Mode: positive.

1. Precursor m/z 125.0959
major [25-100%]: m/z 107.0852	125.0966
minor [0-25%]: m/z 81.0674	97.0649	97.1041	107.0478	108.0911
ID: Ion C8H13O+, likely [M+H]+ of C8H12O; structure open. This scan alone may not settle the call. Confidence 0.74. Retention time: 2.9 min.
Peak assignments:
97.0649 = C6H9O+ loss of C2H4
107.0852 = C8H11+ loss of H2O
125.0966 = C8H13O+ (precursor)
Ranked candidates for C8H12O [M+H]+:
14% 2,3-Dimethyl-2-cyclohexen-1-one, CC1=C(C)C(=O)CCC1
4% 3,4,4-Trimethyl-2-cyclopenten-1-one, CC1=CC(=O)CC1(C)C
3% 2-ethyl-3-methylcyclopent-2-en-1-one, CCC1=C(C)CCC1=O
79% none of these

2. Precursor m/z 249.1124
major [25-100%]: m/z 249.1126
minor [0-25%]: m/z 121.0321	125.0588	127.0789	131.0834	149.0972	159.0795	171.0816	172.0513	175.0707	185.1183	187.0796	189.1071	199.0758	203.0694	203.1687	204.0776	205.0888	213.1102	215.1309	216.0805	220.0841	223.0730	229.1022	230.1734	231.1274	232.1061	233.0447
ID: Best ion formula, uncertain: C14H17O4+. Retention time: 2.9 min.

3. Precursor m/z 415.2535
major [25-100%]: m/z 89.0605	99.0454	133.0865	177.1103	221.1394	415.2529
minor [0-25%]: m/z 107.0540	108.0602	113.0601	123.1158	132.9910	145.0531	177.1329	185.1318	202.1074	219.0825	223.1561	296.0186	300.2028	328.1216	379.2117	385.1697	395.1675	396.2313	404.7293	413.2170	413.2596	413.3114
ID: [M+H]+ of C18H38O10; best candidate, uncertain: Nonaethylene glycol, OCCOCCOCCOCCOCCOCCOCCOCCOCCO. Much of the strong signal is not assigned to this ion. Retention time: 2.9 min.

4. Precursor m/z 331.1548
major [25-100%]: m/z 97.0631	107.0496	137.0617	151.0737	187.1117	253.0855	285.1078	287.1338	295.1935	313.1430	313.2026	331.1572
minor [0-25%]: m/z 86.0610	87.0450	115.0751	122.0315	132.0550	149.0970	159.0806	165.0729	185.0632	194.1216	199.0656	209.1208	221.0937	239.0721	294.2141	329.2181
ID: Ion C19H23O5+, likely [M+H]+ of C19H22O5; structure open. Much of the strong signal is not assigned to this ion. Retention time: 2.9 min.

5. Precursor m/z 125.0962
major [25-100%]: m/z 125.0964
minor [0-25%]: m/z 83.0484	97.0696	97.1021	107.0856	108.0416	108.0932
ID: Ion C8H13O+, likely [M+H]+ of C8H12O; structure open. Confidence 0.85. Retention time: 2.9 min.
Peak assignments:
83.0484 = C5H7O+ loss of C3H6
97.1021 = C7H13+ loss of CO
107.0856 = C8H11+ loss of H2O
125.0964 = C8H13O+ (precursor)
Ranked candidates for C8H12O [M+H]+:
11% 2,3-Dimethyl-2-cyclohexen-1-one, CC1=C(C)C(=O)CCC1
5% 3,4,4-Trimethyl-2-cyclopenten-1-one, CC1=CC(=O)CC1(C)C
84% none of these

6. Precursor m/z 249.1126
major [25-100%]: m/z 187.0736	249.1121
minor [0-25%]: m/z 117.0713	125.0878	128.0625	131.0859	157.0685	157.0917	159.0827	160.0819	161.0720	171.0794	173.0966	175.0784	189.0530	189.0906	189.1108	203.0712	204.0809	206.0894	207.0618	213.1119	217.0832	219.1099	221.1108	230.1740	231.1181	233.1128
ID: Composition C14H17O4+; not identified further. Retention time: 3.0 min.

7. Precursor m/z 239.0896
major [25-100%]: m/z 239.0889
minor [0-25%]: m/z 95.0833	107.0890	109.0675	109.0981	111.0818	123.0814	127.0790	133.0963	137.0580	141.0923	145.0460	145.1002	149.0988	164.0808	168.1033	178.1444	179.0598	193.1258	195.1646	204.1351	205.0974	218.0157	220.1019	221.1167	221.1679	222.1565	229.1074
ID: Best ion formula, uncertain: C10H16NaO5+. The call may need more than this one scan. Retention time: 3.0 min.

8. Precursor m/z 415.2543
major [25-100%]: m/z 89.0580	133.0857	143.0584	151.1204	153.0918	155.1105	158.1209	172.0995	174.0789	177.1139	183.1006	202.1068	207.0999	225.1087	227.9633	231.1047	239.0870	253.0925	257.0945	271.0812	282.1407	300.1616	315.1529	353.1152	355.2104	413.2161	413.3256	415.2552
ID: Composition C18H39O10+; not identified further. This scan alone may not settle the call. Much of the strong signal is not assigned to this ion. Retention time: 3.0 min.

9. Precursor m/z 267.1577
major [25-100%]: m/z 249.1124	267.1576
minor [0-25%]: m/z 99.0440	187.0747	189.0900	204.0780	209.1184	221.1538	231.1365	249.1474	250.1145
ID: Best ion formula, uncertain: C15H23O4+. This scan alone may not settle the call. Retention time: 3.0 min.

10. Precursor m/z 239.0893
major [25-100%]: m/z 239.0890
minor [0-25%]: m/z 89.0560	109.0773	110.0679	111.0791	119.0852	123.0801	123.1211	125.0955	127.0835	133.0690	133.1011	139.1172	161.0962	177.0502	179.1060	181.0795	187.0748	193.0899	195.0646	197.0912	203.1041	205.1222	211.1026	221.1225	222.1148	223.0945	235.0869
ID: Best ion formula, uncertain: C10H16NaO5+. The call may need more than this one scan. Retention time: 3.0 min.

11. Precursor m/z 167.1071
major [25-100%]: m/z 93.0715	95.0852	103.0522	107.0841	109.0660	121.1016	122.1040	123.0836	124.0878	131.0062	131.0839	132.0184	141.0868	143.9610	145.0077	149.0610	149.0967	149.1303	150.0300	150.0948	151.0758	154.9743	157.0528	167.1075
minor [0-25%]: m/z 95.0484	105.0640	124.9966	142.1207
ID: Composition C10H15O2+; not identified further. Retention time: 3.0 min.

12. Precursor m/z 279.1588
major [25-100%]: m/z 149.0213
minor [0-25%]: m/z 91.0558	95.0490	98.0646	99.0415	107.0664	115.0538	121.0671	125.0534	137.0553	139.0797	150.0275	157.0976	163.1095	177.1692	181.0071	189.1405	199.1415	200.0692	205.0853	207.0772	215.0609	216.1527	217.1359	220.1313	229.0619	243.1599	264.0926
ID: Best ion formula, uncertain: C16H23O4+. Much of the strong signal is not assigned to this ion. Retention time: 3.0 min.

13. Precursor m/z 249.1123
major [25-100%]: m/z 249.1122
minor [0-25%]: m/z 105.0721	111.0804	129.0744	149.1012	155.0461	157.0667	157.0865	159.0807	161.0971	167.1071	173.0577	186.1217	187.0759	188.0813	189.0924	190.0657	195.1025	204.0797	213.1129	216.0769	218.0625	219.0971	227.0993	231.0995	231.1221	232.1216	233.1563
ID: Composition C14H17O4+; not identified further. Retention time: 3.0 min.

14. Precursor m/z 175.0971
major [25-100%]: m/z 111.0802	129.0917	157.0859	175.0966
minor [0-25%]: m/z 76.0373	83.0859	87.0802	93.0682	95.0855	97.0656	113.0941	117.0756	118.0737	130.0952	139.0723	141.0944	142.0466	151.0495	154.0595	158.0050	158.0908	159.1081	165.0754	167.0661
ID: Ion C8H15O4+, likely [M+H]+ of C8H14O4; structure open. Confidence 0.82. Retention time: 3.0 min.
Peak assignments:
83.0859 = C6H11+ loss of C2H4O4
87.0802 = C5H11O+ loss of C3H4O3
95.0855 = C7H11+ loss of CH4O4
97.0656 = C6H9O+ loss of C2H6O3
111.0802 = C7H11O+ loss of CH2O2 + H2O
129.0917 = C7H13O2+ loss of CH2O2
157.0859 = C8H13O3+ loss of H2O
175.0966 = C8H15O4+ (precursor)

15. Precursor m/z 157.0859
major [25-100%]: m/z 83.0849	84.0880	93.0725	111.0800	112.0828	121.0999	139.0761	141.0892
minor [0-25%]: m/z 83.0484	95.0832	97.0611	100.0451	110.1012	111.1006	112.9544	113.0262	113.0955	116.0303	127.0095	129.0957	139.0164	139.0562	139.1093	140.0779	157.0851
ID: Composition C8H13O3+; not identified further. Much of the strong signal is not assigned to this ion. Retention time: 3.0 min.

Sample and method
Listed for the study as a whole: Homo sapiens, environmental samples
Instrument: maXis
Preparation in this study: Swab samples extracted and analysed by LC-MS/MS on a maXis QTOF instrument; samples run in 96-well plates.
Material: house wall surface
Study: Amazon skin and environmental samples
